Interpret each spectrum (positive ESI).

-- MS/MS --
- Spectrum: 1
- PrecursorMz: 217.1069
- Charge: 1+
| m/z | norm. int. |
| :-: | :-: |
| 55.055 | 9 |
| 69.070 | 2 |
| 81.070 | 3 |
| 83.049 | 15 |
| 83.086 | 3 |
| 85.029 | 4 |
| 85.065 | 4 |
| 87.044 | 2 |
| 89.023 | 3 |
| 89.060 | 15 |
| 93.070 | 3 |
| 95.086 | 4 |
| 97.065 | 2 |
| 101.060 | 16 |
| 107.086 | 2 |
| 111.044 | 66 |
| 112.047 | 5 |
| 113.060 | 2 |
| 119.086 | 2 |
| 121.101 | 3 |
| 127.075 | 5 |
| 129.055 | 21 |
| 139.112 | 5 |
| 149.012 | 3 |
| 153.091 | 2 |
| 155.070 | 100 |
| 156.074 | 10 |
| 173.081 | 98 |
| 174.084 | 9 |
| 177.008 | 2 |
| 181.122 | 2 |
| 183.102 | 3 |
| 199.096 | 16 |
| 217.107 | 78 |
[M+H]+ of C10H16O5; best candidate, uncertain: Lactone G (AA-DEG), O=C1CCCCC(=O)OCCOCCO1. Elutes at 127 s.
Candidates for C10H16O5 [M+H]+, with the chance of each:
0.62 Lactone G (AA-DEG), O=C1CCCCC(=O)OCCOCCO1
0.38 something else
Assigned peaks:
m/z 55.055 C4H7+
m/z 83.049 C5H7O+
m/z 85.029 C4H5O2+
m/z 85.065 C5H9O+
m/z 89.060 C4H9O2+
m/z 101.060 C5H9O2+
m/z 111.044 C6H7O2+
m/z 127.075 C7H11O2+
m/z 129.055 C6H9O3+
m/z 139.112 C9H15O+
m/z 155.070 C8H11O3+
m/z 173.081 C8H13O4+
m/z 199.096 C10H15O4+
m/z 217.107 precursor

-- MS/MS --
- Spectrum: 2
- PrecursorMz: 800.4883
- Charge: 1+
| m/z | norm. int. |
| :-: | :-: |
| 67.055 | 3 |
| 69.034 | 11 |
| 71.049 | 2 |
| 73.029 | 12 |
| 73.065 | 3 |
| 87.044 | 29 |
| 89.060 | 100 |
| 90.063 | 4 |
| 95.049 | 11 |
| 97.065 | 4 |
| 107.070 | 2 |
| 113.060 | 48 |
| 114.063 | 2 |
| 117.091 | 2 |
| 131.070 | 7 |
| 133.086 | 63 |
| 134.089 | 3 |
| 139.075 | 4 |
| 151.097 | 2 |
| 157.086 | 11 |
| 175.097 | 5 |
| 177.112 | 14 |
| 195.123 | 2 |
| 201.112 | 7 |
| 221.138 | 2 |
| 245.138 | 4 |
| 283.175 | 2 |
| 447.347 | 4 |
By mass alone: 89.060 C4H9O2+, 87.044 C4H7O2+, 73.029 C3H5O2+, 69.034 C4H5O+. Often a marker: 89.060 (polyethylene glycol unit); isomers are possible. Elutes at 127 s.

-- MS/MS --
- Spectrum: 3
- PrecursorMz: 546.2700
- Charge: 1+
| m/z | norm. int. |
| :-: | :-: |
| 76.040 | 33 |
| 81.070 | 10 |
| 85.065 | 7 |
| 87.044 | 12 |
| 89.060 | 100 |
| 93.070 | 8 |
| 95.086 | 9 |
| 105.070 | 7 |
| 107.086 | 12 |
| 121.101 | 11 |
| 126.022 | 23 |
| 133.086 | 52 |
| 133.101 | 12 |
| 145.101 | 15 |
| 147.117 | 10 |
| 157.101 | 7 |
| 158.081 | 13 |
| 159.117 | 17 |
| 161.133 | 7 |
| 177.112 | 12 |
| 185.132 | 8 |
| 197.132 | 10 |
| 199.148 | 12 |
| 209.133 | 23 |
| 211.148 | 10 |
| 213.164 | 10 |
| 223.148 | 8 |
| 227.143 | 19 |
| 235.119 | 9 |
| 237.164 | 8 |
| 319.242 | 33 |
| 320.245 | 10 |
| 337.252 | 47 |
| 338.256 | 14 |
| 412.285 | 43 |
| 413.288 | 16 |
Tentatively CC(CCC(=O)NCC(=O)O)C1CCC2C3C(O)CC4CC(OS(=O)(=O)O)CCC4(C)C3CC(O)C12C or a related isomer (C26H43NO9S, [M+H]+). Elutes at 128 s.
Candidates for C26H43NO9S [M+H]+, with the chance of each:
0.07 CC(CCC(=O)NCC(=O)O)C1CCC2C3C(O)CC4CC(OS(=O)(=O)O)CCC4(C)C3CC(O)C12C
0.04 CC(CCC(=O)NCC(=O)O)C1CCC2C3C(OS(=O)(=O)O)CC4CC(O)CCC4(C)C3CC(O)C12C
0.89 something else
Assigned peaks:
m/z 76.040 C2H6NO2+
m/z 81.070 C6H9+
m/z 85.065 C5H9O+
m/z 87.044 C4H7O2+
m/z 89.060 C4H9O2+
m/z 93.070 C7H9+
m/z 95.086 C7H11+
m/z 105.070 C8H9+
m/z 107.086 C8H11+
m/z 126.022 C2H8NO3S+
m/z 133.086 C6H13O3+
m/z 133.101 C10H13+
m/z 145.101 C11H13+
m/z 147.117 C11H15+
m/z 157.101 C12H13+
m/z 158.081 C7H12NO3+
m/z 159.117 C12H15+
m/z 161.133 C12H17+
m/z 177.112 C8H17O4+
m/z 185.132 C14H17+
m/z 197.132 C15H17+
m/z 199.148 C15H19+
m/z 209.133 C16H17+
m/z 211.148 C16H19+
m/z 213.164 C16H21+
m/z 223.148 C17H19+
m/z 227.143 C16H19O+
m/z 235.119 C10H19O6+
m/z 237.164 C18H21+
m/z 319.242 C24H31+
m/z 337.252 C24H33O+

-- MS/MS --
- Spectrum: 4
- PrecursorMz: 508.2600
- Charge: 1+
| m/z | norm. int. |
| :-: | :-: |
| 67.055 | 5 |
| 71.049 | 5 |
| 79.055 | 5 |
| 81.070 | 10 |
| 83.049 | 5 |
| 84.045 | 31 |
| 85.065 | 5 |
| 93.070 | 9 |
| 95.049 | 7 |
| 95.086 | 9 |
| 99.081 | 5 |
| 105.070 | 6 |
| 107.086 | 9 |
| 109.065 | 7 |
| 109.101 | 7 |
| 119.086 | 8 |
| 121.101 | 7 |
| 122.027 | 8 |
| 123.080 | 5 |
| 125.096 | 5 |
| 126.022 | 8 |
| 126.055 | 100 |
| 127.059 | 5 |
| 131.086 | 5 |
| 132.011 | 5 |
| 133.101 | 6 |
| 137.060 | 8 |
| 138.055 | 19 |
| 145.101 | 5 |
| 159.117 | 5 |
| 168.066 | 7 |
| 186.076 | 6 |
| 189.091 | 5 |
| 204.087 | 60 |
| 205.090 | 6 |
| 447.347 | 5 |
By mass alone: 133.101 C10H13+, 119.086 C9H11+, 109.101 C8H13+, 107.086 C8H11+, 105.070 C8H9+, 95.086 C7H11+, 93.070 C7H9+, 84.045 C4H6NO+, 83.049 C5H7O+, 81.070 C6H9+, 71.049 C4H7O+. Often a marker: 84.045 (glutamate or glutamine fragment); isomers are possible. Elutes at 129 s.

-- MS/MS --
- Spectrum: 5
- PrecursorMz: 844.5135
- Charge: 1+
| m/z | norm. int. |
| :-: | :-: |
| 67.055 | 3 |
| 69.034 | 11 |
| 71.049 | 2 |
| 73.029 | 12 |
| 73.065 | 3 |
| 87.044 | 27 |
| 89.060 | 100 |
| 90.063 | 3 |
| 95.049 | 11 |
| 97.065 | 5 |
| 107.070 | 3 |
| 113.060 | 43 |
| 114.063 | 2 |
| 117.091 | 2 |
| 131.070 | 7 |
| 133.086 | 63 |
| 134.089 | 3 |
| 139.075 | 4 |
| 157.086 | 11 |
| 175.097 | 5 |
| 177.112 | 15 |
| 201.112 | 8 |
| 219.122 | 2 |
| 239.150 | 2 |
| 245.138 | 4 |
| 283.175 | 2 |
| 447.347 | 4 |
By mass alone: 89.060 C4H9O2+, 87.044 C4H7O2+, 73.029 C3H5O2+, 69.034 C4H5O+. Often a marker: 89.060 (polyethylene glycol unit); isomers are possible. Elutes at 129 s.

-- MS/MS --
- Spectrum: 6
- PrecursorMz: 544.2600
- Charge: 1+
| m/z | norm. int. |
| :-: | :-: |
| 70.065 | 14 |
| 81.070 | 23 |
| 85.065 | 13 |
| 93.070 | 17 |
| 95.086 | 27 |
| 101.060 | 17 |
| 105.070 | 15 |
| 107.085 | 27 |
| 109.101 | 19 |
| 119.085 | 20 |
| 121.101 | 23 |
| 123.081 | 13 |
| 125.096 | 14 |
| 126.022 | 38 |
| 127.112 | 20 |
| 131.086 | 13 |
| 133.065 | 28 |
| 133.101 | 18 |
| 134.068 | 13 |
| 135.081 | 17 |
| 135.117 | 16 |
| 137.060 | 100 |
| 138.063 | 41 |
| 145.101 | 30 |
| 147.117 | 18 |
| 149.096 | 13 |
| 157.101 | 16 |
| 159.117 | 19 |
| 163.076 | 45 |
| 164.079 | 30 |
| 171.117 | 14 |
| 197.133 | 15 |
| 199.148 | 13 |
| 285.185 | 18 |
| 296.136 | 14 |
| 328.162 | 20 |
By mass alone: 171.117 C13H15+, 159.117 C12H15+, 157.101 C12H13+, 147.117 C11H15+, 145.101 C11H13+, 135.117 C10H15+, 133.101 C10H13+, 131.086 C10H11+, 119.085 C9H11+, 109.101 C8H13+, 107.085 C8H11+, 105.070 C8H9+, 95.086 C7H11+, 93.070 C7H9+, 81.070 C6H9+, 70.065 C4H8N+. Elutes at 130 s.

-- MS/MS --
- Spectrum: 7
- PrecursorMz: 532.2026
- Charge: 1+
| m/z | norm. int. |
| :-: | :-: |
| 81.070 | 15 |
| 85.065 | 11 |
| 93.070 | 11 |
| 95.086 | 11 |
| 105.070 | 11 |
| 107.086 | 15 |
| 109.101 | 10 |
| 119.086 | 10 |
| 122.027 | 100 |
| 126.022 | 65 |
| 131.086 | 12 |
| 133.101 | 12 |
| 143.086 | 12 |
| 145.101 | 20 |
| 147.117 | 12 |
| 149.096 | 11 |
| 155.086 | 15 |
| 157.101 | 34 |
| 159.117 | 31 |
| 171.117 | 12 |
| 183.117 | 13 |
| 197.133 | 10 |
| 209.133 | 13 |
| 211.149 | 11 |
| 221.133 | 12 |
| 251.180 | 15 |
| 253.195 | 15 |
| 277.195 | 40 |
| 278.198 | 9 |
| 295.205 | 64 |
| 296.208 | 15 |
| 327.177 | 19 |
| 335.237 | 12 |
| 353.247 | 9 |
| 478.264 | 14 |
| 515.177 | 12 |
Ion formula probably C23H34NO13+. Another ion of the same compound would help confirm this. Elutes at 131 s.
Assigned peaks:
m/z 81.070 C6H9+
m/z 85.065 C5H9O+
m/z 93.070 C7H9+
m/z 95.086 C7H11+
m/z 105.070 C8H9+
m/z 107.086 C8H11+
m/z 109.101 C8H13+
m/z 119.086 C9H11+
m/z 131.086 C10H11+
m/z 133.101 C10H13+
m/z 143.086 C11H11+
m/z 145.101 C11H13+
m/z 147.117 C11H15+
m/z 149.096 C10H13O+
m/z 155.086 C12H11+
m/z 157.101 C12H13+
m/z 159.117 C12H15+
m/z 171.117 C13H15+
m/z 183.117 C14H15+
m/z 197.133 C15H17+
m/z 209.133 C16H17+
m/z 211.149 C16H19+
m/z 221.133 C17H17+
m/z 251.180 C19H23+
m/z 253.195 C19H25+
m/z 277.195 C21H25+
m/z 295.205 C21H27O+
m/z 515.177 C23H31O13+

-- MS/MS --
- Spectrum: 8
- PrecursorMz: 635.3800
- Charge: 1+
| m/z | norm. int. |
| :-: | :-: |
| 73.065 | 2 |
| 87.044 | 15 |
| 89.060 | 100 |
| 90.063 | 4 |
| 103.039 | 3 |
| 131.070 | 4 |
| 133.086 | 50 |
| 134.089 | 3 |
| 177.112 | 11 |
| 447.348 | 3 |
[M+H]+ of C28H58O15, probably HO-PEG14-OH, OCCOCCOCCOCCOCCOCCOCCOCCOCCOCCOCCOCCOCCOCCO. Elutes at 131 s.
Candidates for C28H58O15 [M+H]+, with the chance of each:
0.83 HO-PEG14-OH, OCCOCCOCCOCCOCCOCCOCCOCCOCCOCCOCCOCCOCCOCCO
0.17 something else
Assigned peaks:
m/z 87.044 C4H7O2+
m/z 89.060 C4H9O2+ (*CCOCCO)
m/z 133.086 C6H13O3+ (*CCOCCOCCO)
m/z 177.112 C8H17O4+ (*CCOCCOCCOCCO)

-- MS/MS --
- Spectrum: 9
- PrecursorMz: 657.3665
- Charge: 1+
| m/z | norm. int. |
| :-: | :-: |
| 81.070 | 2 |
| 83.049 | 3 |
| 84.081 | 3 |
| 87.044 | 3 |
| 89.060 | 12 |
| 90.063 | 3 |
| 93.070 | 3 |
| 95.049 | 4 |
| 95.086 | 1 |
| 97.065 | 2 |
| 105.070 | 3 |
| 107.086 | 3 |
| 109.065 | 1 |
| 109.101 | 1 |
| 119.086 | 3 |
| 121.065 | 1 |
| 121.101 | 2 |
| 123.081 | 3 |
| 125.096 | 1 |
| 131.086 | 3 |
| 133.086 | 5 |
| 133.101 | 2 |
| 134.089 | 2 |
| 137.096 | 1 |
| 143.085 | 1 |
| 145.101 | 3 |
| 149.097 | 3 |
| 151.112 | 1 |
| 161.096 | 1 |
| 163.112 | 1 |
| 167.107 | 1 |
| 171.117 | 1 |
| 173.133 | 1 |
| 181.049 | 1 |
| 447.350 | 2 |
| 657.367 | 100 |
By mass alone: 173.133 C13H17+, 171.117 C13H15+, 149.097 C10H13O+, 145.101 C11H13+, 143.085 C11H11+, 137.096 C9H13O+, 133.101 C10H13+, 133.086 C6H13O3+, 131.086 C10H11+, 123.081 C8H11O+, 119.086 C9H11+, 109.101 C8H13+, 107.086 C8H11+, 105.070 C8H9+, 95.086 C7H11+, 93.070 C7H9+, 89.060 C4H9O2+, 87.044 C4H7O2+, 84.081 C5H10N+, 81.070 C6H9+. Often a marker: 133.086 (polyethylene glycol unit), 89.060 (polyethylene glycol unit), 84.081 (lysine or pipecolate immonium); isomers are possible. Elutes at 132 s.

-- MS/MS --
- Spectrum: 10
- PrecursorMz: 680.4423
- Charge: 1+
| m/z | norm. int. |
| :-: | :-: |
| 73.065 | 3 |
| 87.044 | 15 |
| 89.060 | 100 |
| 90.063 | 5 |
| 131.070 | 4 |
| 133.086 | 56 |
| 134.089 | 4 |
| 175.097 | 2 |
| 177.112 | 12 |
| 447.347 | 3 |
Ion C30H66NO15+, likely [M+NH4]+ of C30H62O15; structure open. Likely class: Organooxygen compounds. Elutes at 132 s.
Candidates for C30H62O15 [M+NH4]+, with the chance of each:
0.43 CCOCCOCCOCCOCCOCCOCCOCCOCCOCCOCCOCCOCCOCCOCCO
0.17 OCCOCCOCCOCCOCCOCCOCCCCOCCOCCOCCOCCOCCOCCOCCO
0.40 something else
Assigned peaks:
m/z 87.044 C4H7O2+
m/z 89.060 C4H9O2+
m/z 133.086 C6H13O3+
m/z 177.112 C8H17O4+

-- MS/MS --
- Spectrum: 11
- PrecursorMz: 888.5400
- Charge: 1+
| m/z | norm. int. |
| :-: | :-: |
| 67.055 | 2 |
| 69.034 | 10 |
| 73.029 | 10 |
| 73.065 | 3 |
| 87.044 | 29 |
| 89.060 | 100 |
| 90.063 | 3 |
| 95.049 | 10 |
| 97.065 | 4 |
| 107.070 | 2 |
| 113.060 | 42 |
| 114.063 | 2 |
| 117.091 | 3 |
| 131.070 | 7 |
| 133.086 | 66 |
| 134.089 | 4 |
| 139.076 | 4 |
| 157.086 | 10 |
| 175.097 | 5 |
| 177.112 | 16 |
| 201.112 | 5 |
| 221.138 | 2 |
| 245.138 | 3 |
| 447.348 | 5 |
By mass alone: 157.086 C8H13O3+, 89.060 C4H9O2+, 87.044 C4H7O2+, 73.029 C3H5O2+, 69.034 C4H5O+. Often a marker: 89.060 (polyethylene glycol unit); isomers are possible. Elutes at 132 s.

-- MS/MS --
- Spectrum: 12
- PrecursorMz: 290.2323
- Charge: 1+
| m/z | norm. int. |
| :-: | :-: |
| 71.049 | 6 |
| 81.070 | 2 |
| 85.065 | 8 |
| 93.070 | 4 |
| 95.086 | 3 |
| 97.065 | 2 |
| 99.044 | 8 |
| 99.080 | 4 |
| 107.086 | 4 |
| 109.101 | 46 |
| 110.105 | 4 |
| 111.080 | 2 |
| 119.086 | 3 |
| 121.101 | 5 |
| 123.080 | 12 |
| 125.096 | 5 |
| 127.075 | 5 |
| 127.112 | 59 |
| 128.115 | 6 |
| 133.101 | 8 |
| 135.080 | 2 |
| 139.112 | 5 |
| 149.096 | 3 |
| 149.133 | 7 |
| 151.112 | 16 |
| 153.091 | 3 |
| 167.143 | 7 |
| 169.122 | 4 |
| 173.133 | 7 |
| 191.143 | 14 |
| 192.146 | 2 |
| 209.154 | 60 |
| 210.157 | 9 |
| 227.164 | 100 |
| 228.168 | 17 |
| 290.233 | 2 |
Ion C15H32NO4+, likely [M+NH4]+ of C15H28O4; structure open. Elutes at 133 s.
Assigned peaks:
m/z 71.049 C4H7O+
m/z 85.065 C5H9O+
m/z 99.044 C5H7O2+
m/z 99.080 C6H11O+
m/z 109.101 C8H13+
m/z 123.080 C8H11O+
m/z 125.096 C8H13O+
m/z 127.075 C7H11O2+
m/z 127.112 C8H15O+
m/z 133.101 C10H13+
m/z 139.112 C9H15O+
m/z 149.133 C11H17+
m/z 151.112 C10H15O+
m/z 173.133 C13H17+
m/z 191.143 C13H19O+
m/z 209.154 C13H21O2+
m/z 227.164 C13H23O3+
m/z 290.233 precursor

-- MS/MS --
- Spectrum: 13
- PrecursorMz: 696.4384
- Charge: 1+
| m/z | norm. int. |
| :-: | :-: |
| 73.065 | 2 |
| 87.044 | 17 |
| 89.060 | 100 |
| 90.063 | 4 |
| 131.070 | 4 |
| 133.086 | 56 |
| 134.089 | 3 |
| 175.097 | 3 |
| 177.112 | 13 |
[M+NH4]+ of C30H62O16, probably HO-PEG15-OH, OCCOCCOCCOCCOCCOCCOCCOCCOCCOCCOCCOCCOCCOCCOCCO. Likely class: Organooxygen compounds. Elutes at 133 s.
Candidates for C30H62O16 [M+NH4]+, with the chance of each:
0.89 HO-PEG15-OH, OCCOCCOCCOCCOCCOCCOCCOCCOCCOCCOCCOCCOCCOCCOCCO
0.11 something else
Assigned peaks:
m/z 87.044 C4H7O2+
m/z 89.060 C4H9O2+ (*CCOCCO)
m/z 131.070 C6H11O3+
m/z 133.086 C6H13O3+ (*CCOCCOCCO)
m/z 177.112 C8H17O4+ (*CCOCCOCCOCCO)

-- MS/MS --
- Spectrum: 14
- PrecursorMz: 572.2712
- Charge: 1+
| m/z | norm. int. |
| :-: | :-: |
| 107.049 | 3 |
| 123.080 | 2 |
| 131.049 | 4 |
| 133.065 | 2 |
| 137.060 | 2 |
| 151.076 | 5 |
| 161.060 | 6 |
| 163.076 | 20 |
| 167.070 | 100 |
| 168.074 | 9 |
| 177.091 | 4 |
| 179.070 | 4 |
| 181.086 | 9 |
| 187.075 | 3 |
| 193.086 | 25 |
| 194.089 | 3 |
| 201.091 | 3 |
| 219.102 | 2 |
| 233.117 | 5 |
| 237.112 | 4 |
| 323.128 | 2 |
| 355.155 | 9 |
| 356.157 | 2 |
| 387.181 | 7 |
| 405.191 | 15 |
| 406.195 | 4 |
Tentatively Ssioriside, COc1cc(CC(CO)C(COC2OCC(O)C(O)C2O)Cc2cc(OC)c(O)c(OC)c2)cc(OC)c1O or a related isomer (C27H38O12, [M+NH4]+). Elutes at 133 s.
Candidates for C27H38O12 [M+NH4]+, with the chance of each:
0.69 Ssioriside, COc1cc(CC(CO)C(COC2OCC(O)C(O)C2O)Cc2cc(OC)c(O)c(OC)c2)cc(OC)c1O
0.31 something else
Assigned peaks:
m/z 131.049 C9H7O+
m/z 151.076 C9H11O2+
m/z 161.060 C10H9O2+
m/z 163.076 C10H11O2+
m/z 167.070 C9H11O3+
m/z 179.070 C10H11O3+
m/z 181.086 C10H13O3+
m/z 193.086 C11H13O3+
m/z 233.117 C14H17O3+
m/z 405.191 C22H29O7+

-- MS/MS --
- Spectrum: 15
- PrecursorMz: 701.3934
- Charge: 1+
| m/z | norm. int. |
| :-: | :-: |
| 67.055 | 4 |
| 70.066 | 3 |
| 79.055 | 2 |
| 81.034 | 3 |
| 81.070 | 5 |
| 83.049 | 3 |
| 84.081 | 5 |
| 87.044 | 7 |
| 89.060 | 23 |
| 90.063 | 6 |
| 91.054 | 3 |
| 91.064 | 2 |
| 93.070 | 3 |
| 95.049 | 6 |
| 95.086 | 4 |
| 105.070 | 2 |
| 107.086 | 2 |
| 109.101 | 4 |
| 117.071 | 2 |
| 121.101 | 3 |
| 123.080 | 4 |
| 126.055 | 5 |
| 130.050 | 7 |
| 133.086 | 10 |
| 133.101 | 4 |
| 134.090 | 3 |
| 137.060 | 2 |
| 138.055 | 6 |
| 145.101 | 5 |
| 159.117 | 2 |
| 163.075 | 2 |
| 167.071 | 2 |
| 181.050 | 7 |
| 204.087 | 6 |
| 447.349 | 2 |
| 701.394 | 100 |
By mass alone: 167.071 C9H11O3+, 159.117 C12H15+, 145.101 C11H13+, 133.101 C10H13+, 130.050 C5H8NO3+, 117.071 C9H9+, 109.101 C8H13+, 107.086 C8H11+, 105.070 C8H9+, 95.086 C7H11+, 93.070 C7H9+, 91.054 C7H7+, 89.060 C4H9O2+, 87.044 C4H7O2+, 84.081 C5H10N+, 83.049 C5H7O+, 81.070 C6H9+, 81.034 C5H5O+, 79.055 C6H7+, 70.066 C4H8N+, 67.055 C5H7+. Often a marker: 89.060 (polyethylene glycol unit), 84.081 (lysine or pipecolate immonium); isomers are possible. Elutes at 134 s.

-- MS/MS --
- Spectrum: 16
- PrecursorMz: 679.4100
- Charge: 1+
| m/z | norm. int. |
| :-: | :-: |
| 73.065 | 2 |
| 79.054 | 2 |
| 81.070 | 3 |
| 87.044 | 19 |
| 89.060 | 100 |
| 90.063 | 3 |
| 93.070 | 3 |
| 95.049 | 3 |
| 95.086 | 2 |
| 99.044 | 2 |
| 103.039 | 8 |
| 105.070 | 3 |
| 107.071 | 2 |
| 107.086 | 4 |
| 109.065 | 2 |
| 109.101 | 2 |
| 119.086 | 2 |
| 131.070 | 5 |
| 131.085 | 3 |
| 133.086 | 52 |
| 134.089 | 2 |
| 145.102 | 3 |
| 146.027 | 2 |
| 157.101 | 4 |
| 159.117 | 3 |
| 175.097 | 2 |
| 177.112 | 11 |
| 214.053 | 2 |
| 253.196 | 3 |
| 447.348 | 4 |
[M+H]+ of C30H62O16, probably HO-PEG15-OH, OCCOCCOCCOCCOCCOCCOCCOCCOCCOCCOCCOCCOCCOCCOCCO. Elutes at 134 s.
Candidates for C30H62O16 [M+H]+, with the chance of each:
0.83 HO-PEG15-OH, OCCOCCOCCOCCOCCOCCOCCOCCOCCOCCOCCOCCOCCOCCOCCO
0.17 something else
Assigned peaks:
m/z 87.044 C4H7O2+
m/z 89.060 C4H9O2+ (*CCOCCO)
m/z 103.039 C4H7O3+
m/z 131.070 C6H11O3+
m/z 133.086 C6H13O3+ (*CCOCCOCCO)
m/z 157.101 C12H13+
m/z 177.112 C8H17O4+ (*CCOCCOCCOCCO)

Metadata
Organism or sample type: Homo sapiens
MS platform: Q Exactive
Study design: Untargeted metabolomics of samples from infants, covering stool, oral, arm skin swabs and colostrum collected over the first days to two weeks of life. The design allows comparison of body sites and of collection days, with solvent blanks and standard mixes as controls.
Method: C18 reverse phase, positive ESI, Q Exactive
Extract: ethanol-water (9:1)
Material: feces
Keywords: SEED, untargeted metabolomics, fecal
Repository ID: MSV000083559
